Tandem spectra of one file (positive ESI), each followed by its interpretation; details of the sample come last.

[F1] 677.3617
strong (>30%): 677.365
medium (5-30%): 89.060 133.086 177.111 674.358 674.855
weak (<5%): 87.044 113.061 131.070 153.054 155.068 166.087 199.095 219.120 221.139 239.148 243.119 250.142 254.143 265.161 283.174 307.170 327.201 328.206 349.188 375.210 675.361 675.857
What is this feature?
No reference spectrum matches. No formula scored well. Low-mass fragments fit 113.061 C6H9O2+, 89.060 C4H9O2+, 87.044 C4H7O2+. Commonly read as 89.060 (polyethylene glycol unit), though other structures fit. tR 4.1 min.

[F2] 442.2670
strong (>30%): 206.118 [C12H16NO2+]
medium (5-30%): 72.082 [C4H10N+] 107.050 [C7H7O+] 205.134 [C12H17N2O+] 207.121 220.134 [C13H18NO2+] 277.192 [C16H25N2O2+ (loss of C9H11NO2)] 294.217 442.273 [C25H36N3O4+ precursor]
weak (<5%): 100.078 149.058 276.204 425.243
Annotation?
Ion C25H36N3O4+, likely [M+H]+ of C25H35N3O4; structure open. Likely class: Phenols. (p = 0.85). tR 3.5 min.
Ranked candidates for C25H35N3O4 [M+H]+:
NCCCCN(CCCNC(=O)CCc1ccc(O)cc1)C(=O)CCc1ccc(O)cc1 (in silico) 0.11
O=C(CCc1ccc(O)cc1)NCCCCNCCCNC(=O)CCc1ccc(O)cc1 (in silico) 0.05
not listed 0.84

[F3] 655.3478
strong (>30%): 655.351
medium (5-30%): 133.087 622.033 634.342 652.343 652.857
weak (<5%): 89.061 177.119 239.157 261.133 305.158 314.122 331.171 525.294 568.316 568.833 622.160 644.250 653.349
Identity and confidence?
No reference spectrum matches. No formula scored well. Low-mass fragments fit 133.087 C6H13O3+, 89.061 C4H9O2+. Commonly read as 133.087 (polyethylene glycol unit), 89.061 (polyethylene glycol unit), though other structures fit. tR 4.0 min.

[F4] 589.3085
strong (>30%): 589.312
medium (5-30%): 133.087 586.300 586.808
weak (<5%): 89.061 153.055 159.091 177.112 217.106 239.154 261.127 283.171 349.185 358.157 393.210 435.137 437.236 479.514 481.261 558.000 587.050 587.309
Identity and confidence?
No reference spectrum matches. No formula scored well. Low-mass fragments fit 153.055 C8H9O3+, 133.087 C6H13O3+. Commonly read as 133.087 (polyethylene glycol unit), though other structures fit. tR 3.9 min.

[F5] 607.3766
strong (>30%): 197.129 [C10H17N2O2+] 213.124 [C10H17N2O3+] 296.197
medium (5-30%): 70.066 [C4H8N+] 116.072 [C5H10NO2+] 169.134 [C9H17N2O+] 198.131 214.125 297.199 312.194 [C15H26N3O4+] 367.270 393.253 395.266 [C20H35N4O4+] 396.269 607.380 [C30H51N6O7+ precursor]
weak (<5%): 368.272
Best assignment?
Tentatively CC(C)C(NC(=O)C1CCCN1)C(=O)NC(C(=O)NC(C(=O)N1CCCC1C(=O)N1CCCC1C(=O)O)C(C)C)C(C)C or a related isomer (C30H50N6O7, [M+H]+). Likely class: Polypeptides. (p = 0.65). tR 3.3 min.
Ranked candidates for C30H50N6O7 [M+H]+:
CC(C)C(NC(=O)C1CCCN1)C(=O)NC(C(=O)NC(C(=O)N1CCCC1C(=O)N1CCCC1C(=O)O)C(C)C)C(C)C 0.65
CC(C)C(N)C(=O)N1CCCC1C(=O)NC(C(=O)NC(C(=O)N1CCCC1C(=O)N1CCCC1C(=O)O)C(C)C)C(C)C (in silico) 0.04
not listed 0.31

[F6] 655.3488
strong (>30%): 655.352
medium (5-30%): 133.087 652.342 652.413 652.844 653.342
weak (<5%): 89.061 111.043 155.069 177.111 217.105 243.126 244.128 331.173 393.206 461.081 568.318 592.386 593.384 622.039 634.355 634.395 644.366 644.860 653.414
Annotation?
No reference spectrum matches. No formula scored well. Low-mass fragments fit 133.087 C6H13O3+, 89.061 C4H9O2+. Commonly read as 133.087 (polyethylene glycol unit), though other structures fit. tR 4.0 min.

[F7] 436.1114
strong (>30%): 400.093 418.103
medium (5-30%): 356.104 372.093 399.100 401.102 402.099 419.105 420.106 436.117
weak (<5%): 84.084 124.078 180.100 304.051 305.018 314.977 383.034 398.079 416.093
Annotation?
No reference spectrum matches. No formula scored well. tR 4.0 min.

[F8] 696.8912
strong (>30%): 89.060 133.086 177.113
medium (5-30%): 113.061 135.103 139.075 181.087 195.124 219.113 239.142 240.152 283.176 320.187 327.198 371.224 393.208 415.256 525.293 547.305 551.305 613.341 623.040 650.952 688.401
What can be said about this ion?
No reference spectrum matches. No formula scored well. Low-mass fragments fit 135.103 C6H15O3+, 89.060 C4H9O2+. Commonly read as 89.060 (polyethylene glycol unit), though other structures fit. tR 4.1 min.

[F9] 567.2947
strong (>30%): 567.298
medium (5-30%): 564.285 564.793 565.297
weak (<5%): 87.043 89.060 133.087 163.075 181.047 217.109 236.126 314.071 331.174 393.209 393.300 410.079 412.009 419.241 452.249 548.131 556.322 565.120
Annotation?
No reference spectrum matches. No formula scored well. Low-mass fragments fit 133.087 C6H13O3+, 89.060 C4H9O2+. Commonly read as 133.087 (polyethylene glycol unit), 89.060 (polyethylene glycol unit), though other structures fit. tR 3.9 min.

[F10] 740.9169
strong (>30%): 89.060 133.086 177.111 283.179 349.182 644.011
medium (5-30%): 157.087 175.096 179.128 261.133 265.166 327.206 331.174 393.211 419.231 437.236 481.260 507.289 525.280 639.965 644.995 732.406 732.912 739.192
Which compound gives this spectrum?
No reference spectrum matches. No formula scored well. Low-mass fragments fit 157.087 C8H13O3+, 89.060 C4H9O2+. Commonly read as 89.060 (polyethylene glycol unit), though other structures fit. tR 4.1 min.

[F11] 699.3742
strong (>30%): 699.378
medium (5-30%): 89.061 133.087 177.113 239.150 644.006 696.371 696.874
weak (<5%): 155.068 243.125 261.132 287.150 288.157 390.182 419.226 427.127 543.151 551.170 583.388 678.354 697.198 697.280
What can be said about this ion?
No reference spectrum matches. No formula scored well. Low-mass fragments fit 133.087 C6H13O3+, 89.061 C4H9O2+. Commonly read as 133.087 (polyethylene glycol unit), 89.061 (polyethylene glycol unit), though other structures fit. tR 4.0 min.

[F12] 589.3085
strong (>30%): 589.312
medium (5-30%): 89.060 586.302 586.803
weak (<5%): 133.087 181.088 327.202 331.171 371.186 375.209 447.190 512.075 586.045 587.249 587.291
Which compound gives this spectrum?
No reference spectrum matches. No formula scored well. Low-mass fragments fit 133.087 C6H13O3+, 89.060 C4H9O2+. Commonly read as 133.087 (polyethylene glycol unit), 89.060 (polyethylene glycol unit), though other structures fit. tR 3.9 min.

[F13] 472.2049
strong (>30%): 299.103 [C16H15N2O4+ (loss of C8H15NO3)] 317.116 [C16H17N2O5+ (loss of C8H13NO2)]
medium (5-30%): 124.081 138.092 [C8H12NO+] 182.082 [C9H12NO3+] 206.122 281.090 300.104 318.116
weak (<5%): 70.067 107.048 137.059 149.061 [C9H9O2+] 236.124 285.087 325.226 335.127 455.262
What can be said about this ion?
Tentative composition C24H30N3O7+. (p = 0.51). tR 3.6 min.

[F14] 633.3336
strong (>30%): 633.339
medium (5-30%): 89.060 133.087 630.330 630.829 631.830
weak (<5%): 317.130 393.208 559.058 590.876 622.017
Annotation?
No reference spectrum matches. No formula scored well. Low-mass fragments fit 133.087 C6H13O3+, 89.060 C4H9O2+. Commonly read as 133.087 (polyethylene glycol unit), 89.060 (polyethylene glycol unit), though other structures fit. tR 3.9 min.

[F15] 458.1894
strong (>30%): 138.091 [C8H12NO+] 299.104 [C16H15N2O4+ (loss of C7H13NO3)] 304.081 [C15H14NO6+ (loss of C8H14N2O)] 317.113 [C16H17N2O5+ (loss of C7H11NO2)]
medium (5-30%): 123.068 [C7H9NO+•] 124.077 [C7H10NO+] 168.062 [C3H10N3O5+] 226.052 281.093 [C16H13N2O3+ (loss of C7H15NO4)] 286.073 [C15H12NO5+ (loss of C8H16N2O2)] 300.107 303.098 [C15H15N2O5+ (loss of C8H13NO2)] 305.084 318.116 321.110 [C15H17N2O6+ (loss of C8H11NO)]
weak (<5%): 86.097 108.045 177.052 229.146 239.078 240.064 242.076 278.052 287.064 319.115 322.114 351.104 361.038
What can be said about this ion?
Tentative composition C23H28N3O7+. (p = 0.82). tR 3.5 min.

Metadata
Sample origin: Homo sapiens
Instrument: maXis
Study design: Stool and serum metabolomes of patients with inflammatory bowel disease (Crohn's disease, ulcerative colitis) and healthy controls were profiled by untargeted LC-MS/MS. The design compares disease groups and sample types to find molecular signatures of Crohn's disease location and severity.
Material: feces
Clinical group: ulcerative colitis
Dataset: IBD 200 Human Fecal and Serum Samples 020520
